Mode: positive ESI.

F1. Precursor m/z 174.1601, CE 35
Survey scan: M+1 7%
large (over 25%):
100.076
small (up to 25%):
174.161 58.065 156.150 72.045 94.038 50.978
Tentatively N-[3-(3-aminopropylamino)propyl]acetamide, CC(=O)NCCCNCCCN (C8H19N3O, [M+H]+). Confidence 0.51. Eluted at 21.8 min.
Assigned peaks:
- 58.065: C3H8N+
- 72.045: C3H6NO+
- 100.076: C5H10NO+ loss of C3H10N2
- 156.150: C8H18N3+ loss of H2O
- 174.161: C8H20N3O+ precursor
Chance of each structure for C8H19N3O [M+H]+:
- N-[3-(3-aminopropylamino)propyl]acetamide, CC(=O)NCCCNCCCN, p=0.51
- none of these, p=0.49

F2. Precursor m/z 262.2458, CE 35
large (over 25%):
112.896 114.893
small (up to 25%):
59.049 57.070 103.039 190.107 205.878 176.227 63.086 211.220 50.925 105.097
The ion is C15H33O3+. What was isolated is the M+1 isotope of that ion. The spectrum may be mixed. Eluted at 21.9 min.

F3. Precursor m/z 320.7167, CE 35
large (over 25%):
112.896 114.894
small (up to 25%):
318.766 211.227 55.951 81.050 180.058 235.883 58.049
Reads as inorganic or metal-containing ion. Confidence 0.65. Eluted at 21.9 min.

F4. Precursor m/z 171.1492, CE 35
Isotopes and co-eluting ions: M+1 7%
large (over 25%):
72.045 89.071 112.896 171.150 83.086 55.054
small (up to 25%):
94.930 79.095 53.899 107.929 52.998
Tentatively 3-Cyclohexyl-1,1-dimethylurea, CN(C)C(=O)NC1CCCCC1 (C9H18N2O, [M+H]+). Confidence 0.59. Eluted at 21.9 min.
Assigned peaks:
- 55.054: C4H7+
- 72.045: C3H6NO+ loss of C6H13N
- 83.086: C6H11+ loss of C3H8N2O
- 89.071: C3H9N2O+ loss of C6H10
- 171.150: C9H19N2O+ precursor
Chance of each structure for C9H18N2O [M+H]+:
- 3-Cyclohexyl-1,1-dimethylurea, CN(C)C(=O)NC1CCCCC1, p=0.59
- N,N,4,4,6-pentamethyl-5,6-dihydro-1,3-oxazin-2-amine, CC1CC(C)(C)N=C(N(C)C)O1, p=0.05
- none of these, p=0.36

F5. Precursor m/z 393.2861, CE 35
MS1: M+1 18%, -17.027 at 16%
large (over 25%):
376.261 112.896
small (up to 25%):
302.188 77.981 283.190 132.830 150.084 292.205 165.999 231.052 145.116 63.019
Best ion formula, uncertain: C21H37N4O3+. This scan alone may not settle the call. Confidence 0.72. Eluted at 21.9 min.
Assigned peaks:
- 376.261: C21H34N3O3+ loss of NH3

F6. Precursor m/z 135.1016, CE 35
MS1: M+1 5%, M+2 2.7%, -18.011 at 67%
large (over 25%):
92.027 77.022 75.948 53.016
Likely formula C6H14O3 ([M+H]+, ion C6H15O3+). Some main peaks are unassigned, so the spectrum may be mixed. Eluted at 21.8 min.

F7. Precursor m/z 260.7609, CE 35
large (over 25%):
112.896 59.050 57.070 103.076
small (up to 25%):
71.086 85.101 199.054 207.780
No confident match or formula. The spectrum may be mixed. Eluted at 21.8 min.

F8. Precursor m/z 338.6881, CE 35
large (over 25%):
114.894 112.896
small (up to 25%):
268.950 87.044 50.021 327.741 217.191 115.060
Reads as inorganic or metal-containing ion. This scan alone may not settle the call. Confidence 0.78. Eluted at 21.9 min.

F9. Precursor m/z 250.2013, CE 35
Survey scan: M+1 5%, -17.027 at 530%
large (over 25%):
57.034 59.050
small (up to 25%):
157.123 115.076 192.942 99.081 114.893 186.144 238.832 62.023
Best ion formula, uncertain: C12H28NO4+. Confidence 0.67. Eluted at 21.9 min.
Assigned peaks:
- 57.034: C3H5O+
- 59.050: C3H7O+
- 99.081: C6H11O+
- 115.076: C6H11O2+
- 157.123: C9H17O2+ loss of C3H11NO2
Chance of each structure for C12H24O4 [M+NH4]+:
- C=CCOCC(C)OCC(C)OCC(C)O, p=0.31
- 2-[2-(2-prop-2-enoxypropoxy)propoxy]propan-1-ol, C=CCOC(C)COC(C)COC(C)CO, p=0.05
- none of these, p=0.64

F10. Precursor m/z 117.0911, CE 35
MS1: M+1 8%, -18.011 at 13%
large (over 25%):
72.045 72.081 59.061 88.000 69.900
Best ion formula, uncertain: C6H13O2+. Possibly formed in the source. Some main peaks are unassigned, so the spectrum may be mixed. Eluted at 21.9 min.

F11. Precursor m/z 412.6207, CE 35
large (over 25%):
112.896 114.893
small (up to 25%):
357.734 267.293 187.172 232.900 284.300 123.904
Reads as inorganic or metal-containing ion. Confidence 0.65. Eluted at 21.9 min.

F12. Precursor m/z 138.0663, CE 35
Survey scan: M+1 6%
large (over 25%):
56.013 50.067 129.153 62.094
The ion is C6H8N3O+. Some main peaks are unassigned, so the spectrum may be mixed. Eluted at 21.9 min.

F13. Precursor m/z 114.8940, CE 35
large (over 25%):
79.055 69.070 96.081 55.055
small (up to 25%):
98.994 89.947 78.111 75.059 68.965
Unknown. Eluted at 21.9 min.

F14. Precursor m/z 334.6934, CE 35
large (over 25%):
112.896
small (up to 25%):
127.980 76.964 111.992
Reads as inorganic or metal-containing ion. Confidence 0.65. Eluted at 21.9 min.

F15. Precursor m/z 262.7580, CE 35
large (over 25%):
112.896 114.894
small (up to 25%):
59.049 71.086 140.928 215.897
Unknown. Eluted at 21.8 min.

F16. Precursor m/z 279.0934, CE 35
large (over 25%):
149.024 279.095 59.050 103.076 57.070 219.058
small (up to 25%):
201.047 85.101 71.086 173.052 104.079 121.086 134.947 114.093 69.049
Best ion formula, uncertain: C18H16OP+. The spectrum may be mixed. Eluted at 21.9 min.

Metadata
Organism or sample type: Vibrio cholerae
Instrument: Thermo Fusion Orbitrap
Study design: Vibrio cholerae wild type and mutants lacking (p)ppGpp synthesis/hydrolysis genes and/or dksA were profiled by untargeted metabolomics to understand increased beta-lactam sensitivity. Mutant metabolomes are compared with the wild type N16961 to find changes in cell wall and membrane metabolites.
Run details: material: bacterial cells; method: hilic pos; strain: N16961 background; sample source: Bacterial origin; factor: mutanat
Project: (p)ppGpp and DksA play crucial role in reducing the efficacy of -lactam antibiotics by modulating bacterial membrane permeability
